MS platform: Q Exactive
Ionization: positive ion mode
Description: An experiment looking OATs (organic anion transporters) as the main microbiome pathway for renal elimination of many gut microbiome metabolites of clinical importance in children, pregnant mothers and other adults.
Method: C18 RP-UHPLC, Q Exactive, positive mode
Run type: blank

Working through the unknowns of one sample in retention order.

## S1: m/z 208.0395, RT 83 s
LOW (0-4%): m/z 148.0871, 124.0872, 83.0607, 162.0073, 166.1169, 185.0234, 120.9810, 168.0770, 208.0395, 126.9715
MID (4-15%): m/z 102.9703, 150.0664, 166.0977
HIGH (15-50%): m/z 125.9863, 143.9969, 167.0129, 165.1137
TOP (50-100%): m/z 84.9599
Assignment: Likely calcium adduct ion: CaC7H10N3O2+. Estimated probability 0.60.

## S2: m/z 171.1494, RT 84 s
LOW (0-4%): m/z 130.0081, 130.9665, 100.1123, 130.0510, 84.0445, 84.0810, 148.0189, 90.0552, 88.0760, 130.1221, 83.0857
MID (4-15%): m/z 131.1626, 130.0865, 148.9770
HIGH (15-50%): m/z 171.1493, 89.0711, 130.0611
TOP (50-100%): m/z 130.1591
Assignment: Ion formula probably C9H19N2O+. This scan alone may not settle the call. Some main peaks are unassigned, so the spectrum may be mixed.

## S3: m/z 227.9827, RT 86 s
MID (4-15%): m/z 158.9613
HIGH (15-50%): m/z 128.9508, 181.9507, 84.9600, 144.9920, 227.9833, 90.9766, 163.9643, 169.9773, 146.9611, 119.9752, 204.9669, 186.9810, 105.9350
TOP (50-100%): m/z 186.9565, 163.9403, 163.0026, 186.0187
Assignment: Reads as inorganic or metal-containing ion. Estimated probability 0.80.

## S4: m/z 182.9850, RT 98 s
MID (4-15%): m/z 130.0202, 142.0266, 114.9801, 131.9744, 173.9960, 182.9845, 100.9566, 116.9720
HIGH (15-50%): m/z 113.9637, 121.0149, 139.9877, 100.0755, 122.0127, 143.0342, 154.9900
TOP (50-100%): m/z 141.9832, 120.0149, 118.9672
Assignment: Reads as inorganic or metal-containing ion. This scan alone may not settle the call. Estimated probability 0.78.

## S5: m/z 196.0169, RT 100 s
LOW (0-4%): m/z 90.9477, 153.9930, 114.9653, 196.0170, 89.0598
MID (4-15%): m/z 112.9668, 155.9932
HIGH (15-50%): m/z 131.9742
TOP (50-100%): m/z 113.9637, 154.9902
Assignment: Reads as inorganic or metal-containing ion. Estimated probability 0.80.

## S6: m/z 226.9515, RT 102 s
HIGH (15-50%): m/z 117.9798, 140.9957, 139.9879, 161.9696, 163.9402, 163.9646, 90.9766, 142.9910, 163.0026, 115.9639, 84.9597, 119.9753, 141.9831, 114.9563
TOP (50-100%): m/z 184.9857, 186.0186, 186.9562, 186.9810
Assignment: Reads as inorganic or metal-containing ion. Estimated probability 0.80.

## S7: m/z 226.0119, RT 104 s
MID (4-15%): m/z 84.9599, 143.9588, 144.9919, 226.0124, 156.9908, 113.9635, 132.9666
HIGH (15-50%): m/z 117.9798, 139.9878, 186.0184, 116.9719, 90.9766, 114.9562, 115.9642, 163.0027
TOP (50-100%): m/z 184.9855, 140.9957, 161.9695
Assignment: Reads as inorganic or metal-containing ion. Estimated probability 0.80.

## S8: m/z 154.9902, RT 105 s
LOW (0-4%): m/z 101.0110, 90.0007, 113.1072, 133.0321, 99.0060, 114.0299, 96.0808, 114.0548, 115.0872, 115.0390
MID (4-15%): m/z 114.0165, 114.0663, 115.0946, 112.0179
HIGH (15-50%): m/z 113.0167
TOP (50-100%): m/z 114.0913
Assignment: Likely iron adduct ion: FeC4H7N2O+. This scan alone may not settle the call. Estimated probability 0.90.

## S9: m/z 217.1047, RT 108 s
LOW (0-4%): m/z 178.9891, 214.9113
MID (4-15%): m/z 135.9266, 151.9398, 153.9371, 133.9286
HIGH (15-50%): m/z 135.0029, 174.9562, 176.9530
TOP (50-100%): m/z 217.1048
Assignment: Reads as inorganic or metal-containing ion. Estimated probability 0.80.

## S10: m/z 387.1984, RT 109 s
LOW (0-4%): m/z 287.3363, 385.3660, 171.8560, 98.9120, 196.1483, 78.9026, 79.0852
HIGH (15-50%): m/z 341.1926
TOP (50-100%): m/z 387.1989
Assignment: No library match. Ranked ion formulas (unconfirmed): C23H31O3S+ (28% of fragment height). Losses from the precursor: CH2O2 to 341.1926.

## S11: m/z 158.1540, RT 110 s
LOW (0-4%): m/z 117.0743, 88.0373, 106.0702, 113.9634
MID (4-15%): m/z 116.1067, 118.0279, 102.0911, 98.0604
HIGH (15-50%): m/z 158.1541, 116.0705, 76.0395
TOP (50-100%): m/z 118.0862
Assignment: C9H20NO+; most likely C9H19NO as [M+H]+. No structure assigned. Some main peaks are unassigned, so the spectrum may be mixed.

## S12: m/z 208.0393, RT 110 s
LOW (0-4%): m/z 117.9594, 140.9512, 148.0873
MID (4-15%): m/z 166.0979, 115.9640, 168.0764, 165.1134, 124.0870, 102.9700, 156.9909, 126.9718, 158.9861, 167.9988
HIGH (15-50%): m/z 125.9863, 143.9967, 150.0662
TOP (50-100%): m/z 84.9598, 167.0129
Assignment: Likely calcium adduct ion: CaC7H10N3O2+. Estimated probability 0.60.

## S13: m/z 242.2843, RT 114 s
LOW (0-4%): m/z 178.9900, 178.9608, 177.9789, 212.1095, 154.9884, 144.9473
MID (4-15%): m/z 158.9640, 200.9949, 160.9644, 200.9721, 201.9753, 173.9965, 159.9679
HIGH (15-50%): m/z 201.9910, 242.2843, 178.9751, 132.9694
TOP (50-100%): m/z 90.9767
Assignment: Ion formula probably C16H36N+. Some main peaks are unassigned, so the spectrum may be mixed.

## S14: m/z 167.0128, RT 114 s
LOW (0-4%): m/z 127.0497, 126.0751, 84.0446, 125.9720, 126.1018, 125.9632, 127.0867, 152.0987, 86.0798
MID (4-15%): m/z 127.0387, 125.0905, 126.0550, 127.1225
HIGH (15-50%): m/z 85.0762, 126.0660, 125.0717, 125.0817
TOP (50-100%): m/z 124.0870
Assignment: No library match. No formula scored well.

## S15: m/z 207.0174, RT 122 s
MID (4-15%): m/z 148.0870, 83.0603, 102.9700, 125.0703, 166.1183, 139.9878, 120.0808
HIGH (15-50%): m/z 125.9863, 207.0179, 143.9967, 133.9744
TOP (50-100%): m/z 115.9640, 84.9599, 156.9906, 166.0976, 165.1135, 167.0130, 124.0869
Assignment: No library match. No formula scored well.

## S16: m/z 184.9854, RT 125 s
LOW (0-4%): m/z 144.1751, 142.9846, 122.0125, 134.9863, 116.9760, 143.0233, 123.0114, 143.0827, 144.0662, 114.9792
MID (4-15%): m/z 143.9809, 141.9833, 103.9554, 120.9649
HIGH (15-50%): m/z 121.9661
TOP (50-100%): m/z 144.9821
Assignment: Reads as inorganic or metal-containing ion. Estimated probability 0.80.

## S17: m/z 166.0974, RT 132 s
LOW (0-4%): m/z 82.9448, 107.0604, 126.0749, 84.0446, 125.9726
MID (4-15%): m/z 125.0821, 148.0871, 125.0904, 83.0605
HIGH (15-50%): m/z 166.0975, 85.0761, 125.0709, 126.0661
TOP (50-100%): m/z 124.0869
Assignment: C8H12N3O+; most likely C8H11N3O as [M+H]+. No structure assigned. Estimated probability 0.87.
Possible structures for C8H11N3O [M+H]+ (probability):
N-(2,5-dimethylpyrimidin-4-yl)acetamide, CC(=O)Nc1nc(C)ncc1C (in silico): 9%
CC(=O)Nc1cnc(C)nc1C (in silico): 4%
CC(=O)Nc1nc(C)cnc1C (in silico): 4%
not listed: 83%
Annotated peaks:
166.0975: precursor
148.0871: C8H10N3+ (loss of H2O)
126.0661: C5H8N3O+ (loss of C3H4)
125.0709: C6H9N2O+ (loss of C2H3N)
124.0869: C6H10N3+ (loss of C2H2O)
85.0761: C4H9N2+ (loss of C4H3NO)
83.0605: C4H7N2+ (loss of C4H5NO)

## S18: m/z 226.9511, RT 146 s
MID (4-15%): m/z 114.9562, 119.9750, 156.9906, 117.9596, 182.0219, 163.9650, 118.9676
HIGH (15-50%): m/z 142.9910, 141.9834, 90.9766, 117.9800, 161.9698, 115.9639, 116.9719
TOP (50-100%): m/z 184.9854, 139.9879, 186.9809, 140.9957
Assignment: Reads as inorganic or metal-containing ion. Estimated probability 0.80.

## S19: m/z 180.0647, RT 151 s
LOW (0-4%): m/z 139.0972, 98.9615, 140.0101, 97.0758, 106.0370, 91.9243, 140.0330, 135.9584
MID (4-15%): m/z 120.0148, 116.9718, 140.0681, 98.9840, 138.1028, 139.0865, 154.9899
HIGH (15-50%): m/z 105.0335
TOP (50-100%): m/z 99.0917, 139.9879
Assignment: Ion formula C9H10NO3+; adduct and structure open. Some main peaks are unassigned, so the spectrum may be mixed.

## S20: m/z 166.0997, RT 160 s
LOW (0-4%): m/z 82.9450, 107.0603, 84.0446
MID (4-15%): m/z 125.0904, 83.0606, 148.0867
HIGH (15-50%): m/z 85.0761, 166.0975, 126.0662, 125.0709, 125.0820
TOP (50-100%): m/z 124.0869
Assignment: C8H12N3O+; most likely C8H11N3O as [M+H]+. No structure assigned. Estimated probability 0.86.
Annotated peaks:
166.0975: precursor
148.0867: C8H10N3+ (loss of H2O)
126.0662: C5H8N3O+ (loss of C3H4)
125.0709: C6H9N2O+ (loss of C2H3N)
124.0869: C6H10N3+ (loss of C2H2O)
85.0761: C4H9N2+ (loss of C4H3NO)
83.0606: C4H7N2+ (loss of C4H5NO)

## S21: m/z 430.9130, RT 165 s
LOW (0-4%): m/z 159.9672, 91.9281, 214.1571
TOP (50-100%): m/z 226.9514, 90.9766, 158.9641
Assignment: Likely salt cluster ion: C6H6O12Na7+. Estimated probability 0.84.

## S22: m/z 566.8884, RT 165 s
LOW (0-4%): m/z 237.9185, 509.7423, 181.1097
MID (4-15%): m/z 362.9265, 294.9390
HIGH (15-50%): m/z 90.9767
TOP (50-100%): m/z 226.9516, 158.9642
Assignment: Reads as inorganic or metal-containing ion. Estimated probability 0.80.

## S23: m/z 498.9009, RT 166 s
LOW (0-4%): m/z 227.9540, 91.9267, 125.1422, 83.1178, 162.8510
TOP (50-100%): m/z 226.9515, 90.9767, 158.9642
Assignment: Likely salt cluster ion: C7H3O10F6Na6+. Estimated probability 0.96.

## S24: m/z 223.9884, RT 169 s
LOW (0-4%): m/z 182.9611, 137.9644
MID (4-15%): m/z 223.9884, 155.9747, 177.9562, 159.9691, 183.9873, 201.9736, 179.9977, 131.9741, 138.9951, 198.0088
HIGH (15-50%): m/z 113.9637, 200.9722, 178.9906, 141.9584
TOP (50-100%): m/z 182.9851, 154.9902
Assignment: Reads as inorganic or metal-containing ion. Estimated probability 0.80.

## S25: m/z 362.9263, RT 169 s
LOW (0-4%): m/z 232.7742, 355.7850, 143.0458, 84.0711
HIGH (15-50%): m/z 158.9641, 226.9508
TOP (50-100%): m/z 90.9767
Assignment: Reads as inorganic or metal-containing ion. Estimated probability 0.80.
